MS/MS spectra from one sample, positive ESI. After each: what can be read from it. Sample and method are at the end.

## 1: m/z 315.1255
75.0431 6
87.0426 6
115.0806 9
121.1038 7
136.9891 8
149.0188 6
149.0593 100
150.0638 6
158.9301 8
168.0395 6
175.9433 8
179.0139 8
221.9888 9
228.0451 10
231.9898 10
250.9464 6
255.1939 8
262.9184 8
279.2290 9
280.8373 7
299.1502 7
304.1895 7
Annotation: C18H19O5+; most likely C18H18O5 as [M+H]+. No structure assigned. A better scan would help confirm this. It comes off at 37 s.
Peaks:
75.0431 = C3H7O2+
149.0593 = C9H9O2+ (C9H10O3 lost)

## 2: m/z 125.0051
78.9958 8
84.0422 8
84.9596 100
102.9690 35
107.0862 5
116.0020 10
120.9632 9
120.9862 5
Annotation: Reads as inorganic or metal-containing ion. It comes off at 75 s.

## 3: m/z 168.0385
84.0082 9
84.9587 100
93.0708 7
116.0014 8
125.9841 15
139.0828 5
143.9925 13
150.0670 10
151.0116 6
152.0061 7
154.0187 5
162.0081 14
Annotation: Low-mass fragments fit 84.0082 C3H2NO2+. No confident formula. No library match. It comes off at 195 s.

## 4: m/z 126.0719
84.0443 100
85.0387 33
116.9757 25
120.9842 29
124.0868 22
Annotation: No confident formula. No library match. It comes off at 516 s.

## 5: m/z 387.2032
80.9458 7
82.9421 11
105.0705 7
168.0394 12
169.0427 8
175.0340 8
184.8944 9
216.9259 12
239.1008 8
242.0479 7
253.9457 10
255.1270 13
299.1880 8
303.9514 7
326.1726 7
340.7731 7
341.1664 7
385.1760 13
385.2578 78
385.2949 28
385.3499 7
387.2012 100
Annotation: Low-mass fragments fit 168.0394 C6H6N3O3+, 105.0705 C8H9+. No confident formula. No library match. It comes off at 524 s.

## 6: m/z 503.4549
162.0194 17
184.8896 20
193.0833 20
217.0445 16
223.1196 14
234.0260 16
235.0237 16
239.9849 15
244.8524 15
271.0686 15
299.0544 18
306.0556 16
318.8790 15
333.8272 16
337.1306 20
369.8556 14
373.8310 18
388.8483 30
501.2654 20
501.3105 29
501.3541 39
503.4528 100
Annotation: Ion formula probably C28H55N8+. It comes off at 541 s.

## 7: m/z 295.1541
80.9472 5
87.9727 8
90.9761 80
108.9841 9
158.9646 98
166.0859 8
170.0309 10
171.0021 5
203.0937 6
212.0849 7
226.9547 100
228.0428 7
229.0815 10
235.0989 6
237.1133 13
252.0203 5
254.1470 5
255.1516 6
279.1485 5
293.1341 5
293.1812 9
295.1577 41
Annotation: Reads as inorganic or metal-containing ion. It comes off at 576 s.

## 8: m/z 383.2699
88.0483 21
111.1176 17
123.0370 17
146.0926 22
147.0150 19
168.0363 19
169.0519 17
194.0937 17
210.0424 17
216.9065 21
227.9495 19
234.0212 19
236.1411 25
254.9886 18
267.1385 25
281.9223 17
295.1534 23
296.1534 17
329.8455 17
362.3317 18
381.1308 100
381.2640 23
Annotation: Low-mass fragments fit 111.1176 C8H15+. No confident formula. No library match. It comes off at 631 s.

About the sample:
Mass spectrometer: impact
Method: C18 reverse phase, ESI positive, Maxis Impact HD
Run type: blank
Study: Malawi Legume Study
Tags: Stool, metabolomics
